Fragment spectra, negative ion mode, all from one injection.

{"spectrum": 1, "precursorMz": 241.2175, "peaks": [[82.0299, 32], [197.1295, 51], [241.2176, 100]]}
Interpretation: The ion is C15H29O2-. A better scan would help confirm this. The spectrum may be mixed. RT = 3.5 min Collision energy 77.

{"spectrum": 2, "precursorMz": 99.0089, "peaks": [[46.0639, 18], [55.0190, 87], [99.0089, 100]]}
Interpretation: C4H3O3-; most likely C4H4O3 as [M-H]-. No structure assigned. A better scan would help confirm this. RT = 3.5 min Collision energy 77.
Peak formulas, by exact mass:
55.0190 C3H3O-
99.0089 precursor
Candidates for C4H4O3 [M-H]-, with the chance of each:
31% Succinic anhydride, O=C1CCC(=O)O1
69% other

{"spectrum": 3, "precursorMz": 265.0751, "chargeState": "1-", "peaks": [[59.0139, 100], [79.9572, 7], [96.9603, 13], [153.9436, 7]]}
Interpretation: C10H17O6S-; most likely C10H18O6S as [M-H]-. No structure assigned. A better scan would help confirm this. RT = 3.4 min Collision energy 77.
Peak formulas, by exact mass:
59.0139 C2H3O2-
96.9603 HO4S-

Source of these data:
Species: Escherichia coli
Mass spectrometer: Thermo Orbitrap Exploris 240
Treatment: untreated growth control
Material: bacterial cell pellet
Strain: clinical isolate
Time: 4 h
Dataset: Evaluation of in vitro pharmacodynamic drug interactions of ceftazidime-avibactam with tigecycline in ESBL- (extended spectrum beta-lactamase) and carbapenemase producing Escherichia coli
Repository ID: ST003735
